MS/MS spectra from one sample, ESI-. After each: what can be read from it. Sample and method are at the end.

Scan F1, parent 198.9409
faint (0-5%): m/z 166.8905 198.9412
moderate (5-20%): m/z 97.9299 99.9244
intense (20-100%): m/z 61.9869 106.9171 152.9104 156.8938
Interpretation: Likely inorganic or metal-containing ion. The spectrum may be mixed. Retention time: 232 s. Energy setting: 40.

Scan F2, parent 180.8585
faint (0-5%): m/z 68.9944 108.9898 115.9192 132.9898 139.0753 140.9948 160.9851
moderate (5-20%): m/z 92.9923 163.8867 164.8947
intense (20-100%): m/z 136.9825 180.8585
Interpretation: Likely inorganic or metal-containing ion. The spectrum may be mixed. Retention time: 229 s. Energy setting: 40.

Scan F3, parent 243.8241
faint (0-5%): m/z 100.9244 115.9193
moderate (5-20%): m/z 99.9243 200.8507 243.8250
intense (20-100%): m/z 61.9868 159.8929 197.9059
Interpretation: Likely inorganic or metal-containing ion. The spectrum may be mixed. Retention time: 229 s. Energy setting: 40.

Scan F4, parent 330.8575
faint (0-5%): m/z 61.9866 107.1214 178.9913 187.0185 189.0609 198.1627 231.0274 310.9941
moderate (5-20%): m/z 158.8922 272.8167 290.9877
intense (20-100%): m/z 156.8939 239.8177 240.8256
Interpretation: Likely inorganic or metal-containing ion. Retention time: 226 s. Energy setting: 40.

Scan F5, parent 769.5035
faint (0-5%): m/z 161.9478 171.8135 326.1457
moderate (5-20%): m/z 769.4980 [precursor]
intense (20-100%): m/z 279.2330 [C18H31O2-]
Interpretation: Ion C42H74O10P-, likely [M-H]- of C42H75O10P; structure open. Likely class: Glycerophospholipids. Retention time: 236 s. Energy setting: 40.

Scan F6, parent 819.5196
moderate (5-20%): m/z 67.9971 78.9575 146.0271 288.9920 505.3034 536.3149
intense (20-100%): m/z 279.2331 [C18H31O2-] 329.2493 [C22H33O2-] 819.5169 [precursor]
Interpretation: Tentative composition C46H76O10P-. Likely class: Glycerophospholipids. Retention time: 234 s. Energy setting: 40.

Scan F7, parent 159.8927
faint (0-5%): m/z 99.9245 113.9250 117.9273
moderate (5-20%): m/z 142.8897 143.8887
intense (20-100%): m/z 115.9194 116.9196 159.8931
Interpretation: Likely inorganic or metal-containing ion. Retention time: 242 s. Energy setting: 40.

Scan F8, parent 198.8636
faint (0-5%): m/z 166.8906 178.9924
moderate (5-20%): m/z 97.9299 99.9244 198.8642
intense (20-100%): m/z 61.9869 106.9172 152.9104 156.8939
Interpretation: Likely inorganic or metal-containing ion. The spectrum may be mixed. Retention time: 237 s. Energy setting: 40.

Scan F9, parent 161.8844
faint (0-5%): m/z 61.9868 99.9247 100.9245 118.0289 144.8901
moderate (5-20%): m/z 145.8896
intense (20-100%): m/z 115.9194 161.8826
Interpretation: Likely inorganic or metal-containing ion. The spectrum may be mixed. Retention time: 234 s. Energy setting: 40.

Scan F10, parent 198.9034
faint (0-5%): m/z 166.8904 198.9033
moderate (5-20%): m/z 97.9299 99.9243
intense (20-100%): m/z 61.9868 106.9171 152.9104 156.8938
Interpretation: Likely inorganic or metal-containing ion. Retention time: 226 s. Energy setting: 40.

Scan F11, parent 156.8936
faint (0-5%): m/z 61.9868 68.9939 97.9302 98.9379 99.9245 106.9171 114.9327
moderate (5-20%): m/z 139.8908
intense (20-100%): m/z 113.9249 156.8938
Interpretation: Likely inorganic or metal-containing ion. Retention time: 230 s. Energy setting: 40.

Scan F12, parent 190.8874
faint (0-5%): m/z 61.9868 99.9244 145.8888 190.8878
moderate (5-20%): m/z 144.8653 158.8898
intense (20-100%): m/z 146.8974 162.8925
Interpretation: Likely inorganic or metal-containing ion. Retention time: 225 s. Energy setting: 40.

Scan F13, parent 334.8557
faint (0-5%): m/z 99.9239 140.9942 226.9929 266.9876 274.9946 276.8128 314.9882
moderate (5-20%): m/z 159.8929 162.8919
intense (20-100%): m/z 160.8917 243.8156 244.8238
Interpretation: Likely inorganic or metal-containing ion. Retention time: 243 s. Energy setting: 40.

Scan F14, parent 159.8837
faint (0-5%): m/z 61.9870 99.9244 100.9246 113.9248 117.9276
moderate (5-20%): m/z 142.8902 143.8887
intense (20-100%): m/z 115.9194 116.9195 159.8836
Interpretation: Likely inorganic or metal-containing ion. The spectrum may be mixed. Retention time: 243 s. Energy setting: 40.

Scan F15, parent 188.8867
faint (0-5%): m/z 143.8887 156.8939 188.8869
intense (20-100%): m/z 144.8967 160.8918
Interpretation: Likely inorganic or metal-containing ion. Retention time: 247 s. Energy setting: 40.

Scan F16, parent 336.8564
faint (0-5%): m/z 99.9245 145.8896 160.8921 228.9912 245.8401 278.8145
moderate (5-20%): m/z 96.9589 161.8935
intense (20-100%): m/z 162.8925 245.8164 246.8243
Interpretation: Likely inorganic or metal-containing ion. Retention time: 239 s. Energy setting: 40.

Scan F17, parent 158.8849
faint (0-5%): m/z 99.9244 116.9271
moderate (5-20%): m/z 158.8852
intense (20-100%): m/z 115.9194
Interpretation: Likely inorganic or metal-containing ion. The spectrum may be mixed. Retention time: 242 s. Energy setting: 40.

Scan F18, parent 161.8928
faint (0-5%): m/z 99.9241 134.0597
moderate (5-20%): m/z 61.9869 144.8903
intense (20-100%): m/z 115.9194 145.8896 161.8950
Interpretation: Likely inorganic or metal-containing ion. The spectrum may be mixed. Retention time: 236 s. Energy setting: 40.

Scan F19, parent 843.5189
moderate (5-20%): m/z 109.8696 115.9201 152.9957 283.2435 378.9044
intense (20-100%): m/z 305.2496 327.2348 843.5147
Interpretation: Composition C48H76O10P-; not identified further. Retention time: 233 s. Energy setting: 40.

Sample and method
Source: Mus musculus
Mass spectrometer: Thermo Q Exactive Plus Orbitrap
Preparation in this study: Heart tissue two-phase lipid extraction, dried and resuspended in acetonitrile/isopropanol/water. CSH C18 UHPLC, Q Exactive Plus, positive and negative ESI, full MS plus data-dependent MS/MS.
Time: 8 weeks post-surgery
Method: negative ion mode, reversed phase C18
Material: heart
Genotype: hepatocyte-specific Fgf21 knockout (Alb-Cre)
Treatment: transverse aortic constriction
Dataset: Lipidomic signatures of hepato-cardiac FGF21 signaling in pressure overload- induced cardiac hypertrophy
